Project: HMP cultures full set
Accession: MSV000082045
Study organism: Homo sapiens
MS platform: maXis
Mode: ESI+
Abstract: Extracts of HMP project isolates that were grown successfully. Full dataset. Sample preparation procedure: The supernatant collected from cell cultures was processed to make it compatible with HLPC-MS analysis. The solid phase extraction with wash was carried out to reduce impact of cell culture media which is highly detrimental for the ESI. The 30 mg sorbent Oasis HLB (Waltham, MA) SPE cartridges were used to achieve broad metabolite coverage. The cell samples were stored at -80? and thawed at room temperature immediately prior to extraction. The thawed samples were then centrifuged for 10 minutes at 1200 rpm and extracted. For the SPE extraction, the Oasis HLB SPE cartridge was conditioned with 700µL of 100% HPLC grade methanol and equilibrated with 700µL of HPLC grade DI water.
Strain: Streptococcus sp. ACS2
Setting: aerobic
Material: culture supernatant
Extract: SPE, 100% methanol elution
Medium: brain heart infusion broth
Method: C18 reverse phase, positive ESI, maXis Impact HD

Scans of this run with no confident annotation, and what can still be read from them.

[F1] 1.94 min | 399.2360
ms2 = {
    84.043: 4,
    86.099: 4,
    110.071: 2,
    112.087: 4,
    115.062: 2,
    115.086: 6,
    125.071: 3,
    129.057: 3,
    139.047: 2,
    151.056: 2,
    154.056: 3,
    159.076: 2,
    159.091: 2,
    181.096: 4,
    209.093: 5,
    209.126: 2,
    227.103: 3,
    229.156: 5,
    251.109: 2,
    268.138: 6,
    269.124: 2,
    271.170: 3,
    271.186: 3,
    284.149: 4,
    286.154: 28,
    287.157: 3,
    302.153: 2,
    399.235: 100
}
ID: C17H31N6O5+; most likely C17H30N6O5 as [M+H]+. No structure assigned. A better scan would help confirm this.
Assigned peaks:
110.071: C5H8N3+
112.087: C5H10N3+
115.086: C5H11N2O+
125.071: C6H9N2O+
159.076: C6H11N2O3+
159.091: C10H11N2+
181.096: C9H13N2O2+
209.093: C10H13N2O3+
227.103: C10H15N2O4+
229.156: C14H19N3+•
251.109: C6H15N6O5+
268.138: C11H18N5O3+
269.124: C11H17N4O4+
271.170: C7H23N6O5+
271.186: C11H23N6O2+
286.154: C16H20N3O2+
399.235: C17H31N6O5+ (precursor)

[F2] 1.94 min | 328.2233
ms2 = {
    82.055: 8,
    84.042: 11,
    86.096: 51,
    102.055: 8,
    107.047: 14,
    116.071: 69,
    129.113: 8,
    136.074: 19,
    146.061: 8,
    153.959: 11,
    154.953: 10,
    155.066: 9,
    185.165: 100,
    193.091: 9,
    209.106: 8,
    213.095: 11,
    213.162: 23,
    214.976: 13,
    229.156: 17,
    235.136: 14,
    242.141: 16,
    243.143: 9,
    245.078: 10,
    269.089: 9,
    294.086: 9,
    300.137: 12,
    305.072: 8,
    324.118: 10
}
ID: C16H30N3O4+; most likely C16H29N3O4 as [M+H]+. No structure assigned.
Assigned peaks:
86.096: C5H12N+
102.055: C4H8NO2+
107.047: C5H5N3+•
116.071: C5H10NO2+
136.074: C8H10NO+
146.061: C9H8NO+
185.165: C10H21N2O+
229.156: C14H19N3+•
242.141: C15H18N2O+•
Possible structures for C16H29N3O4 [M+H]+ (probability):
0.14 Val-Leu-Pro, CC(C)CC(NC(=O)C(N)C(C)C)C(=O)N1CCCC1C(=O)O
0.14 Ile-Val-Pro, CCC(C)C(N)C(=O)NC(C(=O)N1CCCC1C(=O)O)C(C)C
0.12 Leu-Val-Pro, CC(C)CC(N)C(=O)NC(C(=O)N1CCCC1C(=O)O)C(C)C
0.12 Val-Ile-Pro, CCC(C)C(NC(=O)C(N)C(C)C)C(=O)N1CCCC1C(=O)O
0.48 other

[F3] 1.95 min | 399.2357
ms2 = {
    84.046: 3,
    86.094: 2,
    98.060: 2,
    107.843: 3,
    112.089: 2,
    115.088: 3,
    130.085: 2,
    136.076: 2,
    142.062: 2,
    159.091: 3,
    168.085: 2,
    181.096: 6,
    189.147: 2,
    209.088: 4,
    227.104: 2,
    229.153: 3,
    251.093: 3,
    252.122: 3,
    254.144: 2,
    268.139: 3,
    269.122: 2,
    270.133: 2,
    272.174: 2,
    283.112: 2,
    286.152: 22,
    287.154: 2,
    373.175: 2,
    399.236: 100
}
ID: C17H31N6O5+; most likely C17H30N6O5 as [M+H]+. No structure assigned. A better scan would help confirm this.
Assigned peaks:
98.060: C5H8NO+
136.076: C8H10NO+
159.091: C10H11N2+
181.096: C9H13N2O2+
209.088: C5H13N4O5+
254.144: C7H20N5O5+
268.139: C11H18N5O3+
269.122: C11H17N4O4+
399.236: C17H31N6O5+ (precursor)

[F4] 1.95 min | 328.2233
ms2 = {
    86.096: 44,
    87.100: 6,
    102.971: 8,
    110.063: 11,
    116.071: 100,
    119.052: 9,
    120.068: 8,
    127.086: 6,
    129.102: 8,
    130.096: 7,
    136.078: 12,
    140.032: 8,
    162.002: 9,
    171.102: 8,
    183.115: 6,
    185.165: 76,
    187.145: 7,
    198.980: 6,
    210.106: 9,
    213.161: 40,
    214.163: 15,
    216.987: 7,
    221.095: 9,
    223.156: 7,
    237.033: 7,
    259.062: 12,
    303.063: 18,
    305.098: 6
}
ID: C16H30N3O4+; most likely C16H29N3O4 as [M+H]+. No structure assigned. Class: Carboxylic acids and derivatives.
Assigned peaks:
86.096: C5H12N+
116.071: C5H10NO2+
127.086: C6H11N2O+
129.102: C6H13N2O+
130.096: C5H12N3O+
171.102: C9H15O3+
185.165: C10H21N2O+
187.145: C9H19N2O2+
213.161: C11H21N2O2+
Possible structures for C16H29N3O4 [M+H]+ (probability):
0.19 Ile-Val-Pro, CCC(C)C(N)C(=O)NC(C(=O)N1CCCC1C(=O)O)C(C)C
0.15 Leu-Val-Pro, CC(C)CC(N)C(=O)NC(C(=O)N1CCCC1C(=O)O)C(C)C
0.15 Val-Ile-Pro, CCC(C)C(NC(=O)C(N)C(C)C)C(=O)N1CCCC1C(=O)O
0.06 Val-Leu-Pro, CC(C)CC(NC(=O)C(N)C(C)C)C(=O)N1CCCC1C(=O)O
0.45 other

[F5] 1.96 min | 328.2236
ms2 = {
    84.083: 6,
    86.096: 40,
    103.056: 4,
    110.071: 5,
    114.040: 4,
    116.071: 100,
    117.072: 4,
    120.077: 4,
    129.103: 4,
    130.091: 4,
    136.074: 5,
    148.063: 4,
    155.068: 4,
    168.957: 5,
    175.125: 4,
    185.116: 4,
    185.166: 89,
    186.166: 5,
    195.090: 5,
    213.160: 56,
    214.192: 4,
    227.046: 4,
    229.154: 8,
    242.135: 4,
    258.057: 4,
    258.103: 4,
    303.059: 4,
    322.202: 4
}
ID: [M+H]+ of C16H29N3O4; a weak lead is Ile-Val-Pro, CCC(C)C(N)C(=O)NC(C(=O)N1CCCC1C(=O)O)C(C)C or something close to it. Class: Carboxylic acids and derivatives.
Assigned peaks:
86.096: C5H12N+
110.071: C5H8N3+
116.071: C5H10NO2+
185.116: C10H17O3+
185.166: C10H21N2O+
213.160: C11H21N2O2+
214.192: C11H24N3O+
229.154: C11H21N2O3+ (loss of C5H9NO)
Possible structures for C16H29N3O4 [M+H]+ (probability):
0.29 Val-Leu-Pro, CC(C)CC(NC(=O)C(N)C(C)C)C(=O)N1CCCC1C(=O)O
0.14 Val-Ile-Pro, CCC(C)C(NC(=O)C(N)C(C)C)C(=O)N1CCCC1C(=O)O
0.06 Ile-Val-Pro, CCC(C)C(N)C(=O)NC(C(=O)N1CCCC1C(=O)O)C(C)C
0.05 Leu-Val-Pro, CC(C)CC(N)C(=O)NC(C(=O)N1CCCC1C(=O)O)C(C)C
0.46 other

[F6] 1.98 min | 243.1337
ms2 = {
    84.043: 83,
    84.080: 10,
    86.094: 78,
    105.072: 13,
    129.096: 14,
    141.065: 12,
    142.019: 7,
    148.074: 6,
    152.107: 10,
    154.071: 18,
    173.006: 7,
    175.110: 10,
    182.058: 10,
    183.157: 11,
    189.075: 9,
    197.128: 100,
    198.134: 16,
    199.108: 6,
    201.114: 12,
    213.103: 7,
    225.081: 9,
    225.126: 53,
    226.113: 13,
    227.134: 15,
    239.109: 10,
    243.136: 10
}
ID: C11H19N2O4+; most likely C11H18N2O4 as [M+H]+. No structure assigned.

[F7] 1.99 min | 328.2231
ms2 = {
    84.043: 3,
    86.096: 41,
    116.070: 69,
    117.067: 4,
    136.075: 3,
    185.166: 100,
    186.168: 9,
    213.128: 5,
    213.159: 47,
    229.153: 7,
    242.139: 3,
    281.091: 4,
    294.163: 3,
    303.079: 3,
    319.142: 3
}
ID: [M+H]+ of C16H29N3O4; a weak lead is Ile-Val-Pro, CCC(C)C(N)C(=O)NC(C(=O)N1CCCC1C(=O)O)C(C)C or something close to it. Class: Carboxylic acids and derivatives.
Assigned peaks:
86.096: C5H12N+
116.070: C5H10NO2+
185.166: C10H21N2O+
213.128: C15H17O+
213.159: C11H21N2O2+
229.153: C11H21N2O3+ (loss of C5H9NO)
Possible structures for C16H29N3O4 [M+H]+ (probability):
0.29 Val-Leu-Pro, CC(C)CC(NC(=O)C(N)C(C)C)C(=O)N1CCCC1C(=O)O
0.14 Val-Ile-Pro, CCC(C)C(NC(=O)C(N)C(C)C)C(=O)N1CCCC1C(=O)O
0.06 Ile-Val-Pro, CCC(C)C(N)C(=O)NC(C(=O)N1CCCC1C(=O)O)C(C)C
0.05 Leu-Val-Pro, CC(C)CC(N)C(=O)NC(C(=O)N1CCCC1C(=O)O)C(C)C
0.46 other

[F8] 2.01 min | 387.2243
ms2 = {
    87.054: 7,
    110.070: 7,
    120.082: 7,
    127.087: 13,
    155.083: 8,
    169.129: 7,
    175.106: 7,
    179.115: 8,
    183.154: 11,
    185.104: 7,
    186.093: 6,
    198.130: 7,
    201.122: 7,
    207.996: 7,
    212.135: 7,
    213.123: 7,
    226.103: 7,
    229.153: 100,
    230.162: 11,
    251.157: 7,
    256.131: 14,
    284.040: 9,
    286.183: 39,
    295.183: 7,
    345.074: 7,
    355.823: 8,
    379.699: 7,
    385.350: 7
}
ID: C17H31N4O6+; most likely C17H30N4O6 as [M+H]+. No structure assigned. A better scan would help confirm this.
Assigned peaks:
87.054: C3H7N2O+
110.070: C5H8N3+
127.087: C6H11N2O+
185.104: C7H13N4O2+
201.122: C9H17N2O3+
213.123: C10H17N2O3+
226.103: C6H16N3O6+
229.153: C11H21N2O3+
295.183: C12H27N2O6+ (loss of C5H4N2)

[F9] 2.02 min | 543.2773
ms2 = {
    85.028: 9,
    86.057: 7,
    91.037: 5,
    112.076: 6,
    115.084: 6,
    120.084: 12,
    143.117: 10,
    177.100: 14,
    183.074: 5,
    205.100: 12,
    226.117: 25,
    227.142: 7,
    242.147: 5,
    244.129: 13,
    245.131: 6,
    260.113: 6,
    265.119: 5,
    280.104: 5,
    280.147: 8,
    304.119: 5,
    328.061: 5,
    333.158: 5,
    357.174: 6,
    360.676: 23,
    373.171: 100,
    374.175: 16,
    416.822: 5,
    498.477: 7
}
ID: C23H39N6O9+; most likely C23H38N6O9 as [M+H]+. No structure assigned. A better scan would help confirm this.
Assigned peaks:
85.028: C4H5O2+
112.076: C6H10NO+
205.100: C16H13+
227.142: C16H19O+
244.129: C10H18N3O4+
304.119: C16H18NO5+
373.171: C15H25N4O7+
Possible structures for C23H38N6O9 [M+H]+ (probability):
0.11 CCC(C)C(NC(=O)CN)C(=O)N1CCCC1C(=O)NC(CCC(N)=O)C(=O)NC(CCC(=O)O)C(=O)O (in silico)
0.09 CC(C)CC(NC(=O)CN)C(=O)N1CCCC1C(=O)NC(CCC(N)=O)C(=O)NC(CCC(=O)O)C(=O)O (in silico)
0.80 other

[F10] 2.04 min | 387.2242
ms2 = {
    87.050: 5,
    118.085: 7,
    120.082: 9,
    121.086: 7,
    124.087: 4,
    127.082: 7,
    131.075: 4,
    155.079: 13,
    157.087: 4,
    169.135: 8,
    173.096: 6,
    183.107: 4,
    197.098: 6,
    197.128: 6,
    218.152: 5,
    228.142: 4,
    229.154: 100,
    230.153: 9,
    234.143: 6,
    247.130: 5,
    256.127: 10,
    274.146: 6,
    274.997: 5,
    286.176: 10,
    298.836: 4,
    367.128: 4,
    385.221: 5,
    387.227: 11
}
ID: Ion formula probably C17H31N4O6+.
Assigned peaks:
118.085: C5H12NO2+
121.086: C5H13O3+
124.087: C6H10N3+
173.096: C12H13O+
183.107: C4H15N4O4+
197.128: C10H17N2O2+
218.152: C14H20NO+
229.154: C11H21N2O3+
230.153: C15H20NO+
234.143: C9H20N3O4+
256.127: C11H18N3O4+
286.176: C13H24N3O4+
Possible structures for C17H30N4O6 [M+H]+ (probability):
0.04 CCC(C)C(NC(=O)C1CCCN1C(=O)C(N)C(O)CCC(N)=O)C(=O)O (in silico)
0.03 CCC(C)C(NC(=O)C1CCCN1C(=O)C(NC(=O)CN)C(C)O)C(=O)O (in silico)
0.03 CCC(C)C(NC(=O)C1CCCN1C(=O)CNC(=O)C(N)C(C)O)C(=O)O (in silico)
0.90 other

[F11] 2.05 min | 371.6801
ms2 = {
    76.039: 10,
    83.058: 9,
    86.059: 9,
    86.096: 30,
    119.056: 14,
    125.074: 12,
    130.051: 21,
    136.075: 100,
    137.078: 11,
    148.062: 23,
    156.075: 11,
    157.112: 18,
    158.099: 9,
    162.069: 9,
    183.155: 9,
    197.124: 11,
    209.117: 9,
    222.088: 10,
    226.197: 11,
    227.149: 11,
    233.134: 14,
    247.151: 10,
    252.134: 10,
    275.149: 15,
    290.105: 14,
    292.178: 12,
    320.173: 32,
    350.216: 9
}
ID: Fragments with one fitting formula: 86.096 C5H12N+, 86.059 C4H8NO+, 76.039 C2H6NO2+. Possible markers: 86.096 (leucine or isoleucine immonium).

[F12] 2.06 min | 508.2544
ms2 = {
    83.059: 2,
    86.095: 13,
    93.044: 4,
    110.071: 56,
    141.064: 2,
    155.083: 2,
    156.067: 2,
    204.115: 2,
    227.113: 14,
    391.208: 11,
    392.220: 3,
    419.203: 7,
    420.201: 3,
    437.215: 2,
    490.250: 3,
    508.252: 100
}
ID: C22H34N7O7+; most likely C22H33N7O7 as [M+H]+. No structure assigned. Class: Polypeptides.
Assigned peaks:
93.044: C5H5N2+
110.071: C5H8N3+
391.208: C18H27N6O4+
392.220: C21H26N7O+
419.203: C19H27N6O5+ (loss of C3H7NO2)
420.201: C18H26N7O5+ (loss of C4H8O2)
437.215: C19H29N6O6+ (loss of C3H5NO)
508.252: C22H34N7O7+ (precursor)
Possible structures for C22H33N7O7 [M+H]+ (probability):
0.21 CCC(C)C(NC(=O)CNC(=O)C1CCC(=O)N1)C(=O)NC(Cc1cnc[nH]1)C(=O)NC(C)C(=O)O (in silico)
0.79 other

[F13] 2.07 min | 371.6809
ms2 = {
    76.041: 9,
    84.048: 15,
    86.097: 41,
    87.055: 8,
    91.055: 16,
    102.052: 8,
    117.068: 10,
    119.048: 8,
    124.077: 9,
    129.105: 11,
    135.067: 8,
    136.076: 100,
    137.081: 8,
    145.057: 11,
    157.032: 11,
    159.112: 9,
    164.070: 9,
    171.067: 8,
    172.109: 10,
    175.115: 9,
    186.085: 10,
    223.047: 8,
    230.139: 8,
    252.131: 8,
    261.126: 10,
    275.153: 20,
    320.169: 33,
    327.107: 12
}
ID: Fragments with one fitting formula: 136.076 C8H10NO+, 91.055 C7H7+, 87.055 C3H7N2O+, 86.097 C5H12N+. Possible markers: 136.076 (tyrosine immonium), 91.055 (benzyl or tropylium), 86.097 (leucine or isoleucine immonium).

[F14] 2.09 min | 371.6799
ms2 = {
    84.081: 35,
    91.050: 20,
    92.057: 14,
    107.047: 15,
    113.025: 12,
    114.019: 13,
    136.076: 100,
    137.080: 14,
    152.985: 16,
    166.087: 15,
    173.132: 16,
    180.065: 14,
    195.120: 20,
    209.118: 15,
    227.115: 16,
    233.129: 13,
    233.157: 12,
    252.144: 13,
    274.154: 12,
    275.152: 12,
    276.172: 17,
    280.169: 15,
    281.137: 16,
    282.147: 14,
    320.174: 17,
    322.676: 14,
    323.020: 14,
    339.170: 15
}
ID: Fragments with one fitting formula: 114.019 C4H4NO3+, 84.081 C5H10N+. Possible markers: 84.081 (lysine or pipecolate immonium).

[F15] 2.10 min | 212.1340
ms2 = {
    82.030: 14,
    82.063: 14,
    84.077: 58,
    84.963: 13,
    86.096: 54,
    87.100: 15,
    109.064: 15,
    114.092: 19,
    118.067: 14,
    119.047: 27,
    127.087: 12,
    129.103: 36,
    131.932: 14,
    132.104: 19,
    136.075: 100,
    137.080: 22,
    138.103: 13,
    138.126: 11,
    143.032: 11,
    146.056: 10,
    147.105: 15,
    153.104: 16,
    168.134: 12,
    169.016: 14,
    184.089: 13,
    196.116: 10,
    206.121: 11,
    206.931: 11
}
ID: No annotation.

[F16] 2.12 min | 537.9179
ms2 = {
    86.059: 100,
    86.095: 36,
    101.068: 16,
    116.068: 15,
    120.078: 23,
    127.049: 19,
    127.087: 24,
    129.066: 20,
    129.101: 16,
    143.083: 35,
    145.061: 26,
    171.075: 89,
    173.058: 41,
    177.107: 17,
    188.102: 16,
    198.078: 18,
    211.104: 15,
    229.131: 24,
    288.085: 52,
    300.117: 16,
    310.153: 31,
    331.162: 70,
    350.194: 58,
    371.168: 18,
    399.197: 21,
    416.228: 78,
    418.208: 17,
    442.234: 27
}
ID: Fragments with one fitting formula: 127.087 C6H11N2O+, 86.095 C5H12N+, 86.059 C4H8NO+. Possible markers: 86.095 (leucine or isoleucine immonium).

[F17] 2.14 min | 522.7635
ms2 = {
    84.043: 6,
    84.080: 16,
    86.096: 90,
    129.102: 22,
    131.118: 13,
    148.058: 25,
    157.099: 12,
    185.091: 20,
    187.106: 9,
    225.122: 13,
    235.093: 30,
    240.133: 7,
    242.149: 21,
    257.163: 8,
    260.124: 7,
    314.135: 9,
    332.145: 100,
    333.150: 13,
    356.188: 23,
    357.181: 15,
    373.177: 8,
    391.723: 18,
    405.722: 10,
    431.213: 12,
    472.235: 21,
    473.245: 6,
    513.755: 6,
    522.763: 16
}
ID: Fragments with one fitting formula: 131.118 C6H15N2O+, 86.096 C5H12N+, 84.080 C5H10N+. Possible markers: 86.096 (leucine or isoleucine immonium), 84.080 (lysine or pipecolate immonium).

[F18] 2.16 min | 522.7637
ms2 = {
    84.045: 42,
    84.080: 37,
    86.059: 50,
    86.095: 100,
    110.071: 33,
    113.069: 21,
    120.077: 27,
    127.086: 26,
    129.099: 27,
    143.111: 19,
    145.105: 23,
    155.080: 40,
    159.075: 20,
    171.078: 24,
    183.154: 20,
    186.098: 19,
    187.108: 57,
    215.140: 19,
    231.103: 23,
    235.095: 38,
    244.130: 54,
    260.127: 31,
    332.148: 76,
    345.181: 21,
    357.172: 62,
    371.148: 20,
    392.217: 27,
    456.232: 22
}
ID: Fragments with one fitting formula: 86.059 C4H8NO+, 84.080 C5H10N+, 84.045 C4H6NO+. Possible markers: 84.080 (lysine or pipecolate immonium), 84.045 (glutamate or glutamine fragment).

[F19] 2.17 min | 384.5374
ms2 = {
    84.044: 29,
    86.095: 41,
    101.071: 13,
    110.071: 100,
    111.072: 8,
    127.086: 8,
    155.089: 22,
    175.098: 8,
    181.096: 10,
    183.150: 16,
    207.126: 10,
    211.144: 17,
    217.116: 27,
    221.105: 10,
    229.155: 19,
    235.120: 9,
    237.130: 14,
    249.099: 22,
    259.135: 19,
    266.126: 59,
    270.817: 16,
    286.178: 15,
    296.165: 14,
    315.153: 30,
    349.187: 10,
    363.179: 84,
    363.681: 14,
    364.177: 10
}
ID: Fragments with one fitting formula: 101.071 C4H9N2O+, 84.044 C4H6NO+. Possible markers: 84.044 (glutamate or glutamine fragment).
